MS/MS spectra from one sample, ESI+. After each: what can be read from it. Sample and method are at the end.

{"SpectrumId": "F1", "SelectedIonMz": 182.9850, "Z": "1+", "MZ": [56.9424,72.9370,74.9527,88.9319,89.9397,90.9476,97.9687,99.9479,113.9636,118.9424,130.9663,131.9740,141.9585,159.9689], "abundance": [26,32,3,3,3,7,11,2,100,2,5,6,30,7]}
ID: Likely inorganic or metal-containing ion. Confidence 0.80. Elutes at 424 s.

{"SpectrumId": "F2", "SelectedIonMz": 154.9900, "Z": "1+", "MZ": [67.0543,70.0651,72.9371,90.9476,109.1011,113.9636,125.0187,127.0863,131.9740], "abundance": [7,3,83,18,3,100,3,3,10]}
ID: Likely inorganic or metal-containing ion. Confidence 0.80. Elutes at 424 s.

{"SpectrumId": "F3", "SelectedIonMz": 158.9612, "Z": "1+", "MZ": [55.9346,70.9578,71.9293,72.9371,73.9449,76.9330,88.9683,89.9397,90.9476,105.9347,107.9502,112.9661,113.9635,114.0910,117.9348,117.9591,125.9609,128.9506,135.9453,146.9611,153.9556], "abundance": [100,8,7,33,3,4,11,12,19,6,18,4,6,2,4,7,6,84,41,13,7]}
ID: Likely inorganic or metal-containing ion. Confidence 0.80. Elutes at 424 s.

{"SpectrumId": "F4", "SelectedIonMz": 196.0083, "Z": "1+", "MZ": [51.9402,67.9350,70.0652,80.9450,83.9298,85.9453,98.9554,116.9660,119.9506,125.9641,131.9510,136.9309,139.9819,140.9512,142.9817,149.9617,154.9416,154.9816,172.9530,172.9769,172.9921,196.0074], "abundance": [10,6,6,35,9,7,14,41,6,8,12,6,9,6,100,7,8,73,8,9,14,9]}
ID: Likely inorganic or metal-containing ion. Confidence 0.80. Elutes at 424 s.

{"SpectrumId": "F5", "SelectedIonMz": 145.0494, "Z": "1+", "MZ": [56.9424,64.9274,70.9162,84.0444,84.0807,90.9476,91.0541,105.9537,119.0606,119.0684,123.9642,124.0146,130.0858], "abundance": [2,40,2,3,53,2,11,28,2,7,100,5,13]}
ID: Fragments with one fitting formula: 91.0541 C7H7+. No formula scored well. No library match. Elutes at 425 s.

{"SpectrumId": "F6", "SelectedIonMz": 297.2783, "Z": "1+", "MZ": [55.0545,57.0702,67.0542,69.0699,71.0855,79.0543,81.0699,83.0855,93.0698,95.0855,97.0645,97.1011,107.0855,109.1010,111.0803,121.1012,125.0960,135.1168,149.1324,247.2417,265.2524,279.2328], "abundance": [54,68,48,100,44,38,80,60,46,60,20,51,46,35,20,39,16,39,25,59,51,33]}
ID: Precursor loses CH4O to 265.2524. Main product ions: 81.0699 C6H9+, 69.0699 C5H9+, 57.0702 C4H9+. Tentatively the lipid FA 18:1 methyl ester (C19H36O2, [M+H]+). Confidence 0.65. Elutes at 425 s.

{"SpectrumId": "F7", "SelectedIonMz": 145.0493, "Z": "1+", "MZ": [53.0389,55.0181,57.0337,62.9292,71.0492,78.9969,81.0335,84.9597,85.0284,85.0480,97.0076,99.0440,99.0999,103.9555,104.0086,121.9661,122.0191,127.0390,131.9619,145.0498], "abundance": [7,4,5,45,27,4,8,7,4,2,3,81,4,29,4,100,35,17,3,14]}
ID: Precursor loses H2O to 127.0390, CH2O2 to 99.0440, C2H2O3 to 71.0492. Main product ions: 99.0440 C5H7O2+, 71.0492 C4H7O+. The ion is C6H9O4+. Much of the strong signal is not assigned to this ion. Elutes at 426 s.

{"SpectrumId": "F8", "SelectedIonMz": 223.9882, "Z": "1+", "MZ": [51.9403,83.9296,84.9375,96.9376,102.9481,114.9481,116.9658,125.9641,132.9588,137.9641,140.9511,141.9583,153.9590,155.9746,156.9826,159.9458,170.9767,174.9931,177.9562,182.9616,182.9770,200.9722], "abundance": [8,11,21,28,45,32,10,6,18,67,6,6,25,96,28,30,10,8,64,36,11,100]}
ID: Likely inorganic or metal-containing ion. Confidence 0.80. Elutes at 427 s.

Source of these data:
Organism: Mus musculus
MS platform: Q Exactive
Study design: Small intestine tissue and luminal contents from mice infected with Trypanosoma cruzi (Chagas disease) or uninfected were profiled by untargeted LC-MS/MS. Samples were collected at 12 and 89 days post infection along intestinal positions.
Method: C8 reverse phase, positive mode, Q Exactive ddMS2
Distance from anus: 25 cm
Setting: jejunum
Time: 12 days post infection
Treatment: uninfected control
Material: small intestine tissue
Health: healthy
Data set: Mice GIMap Small-Intestine Positive
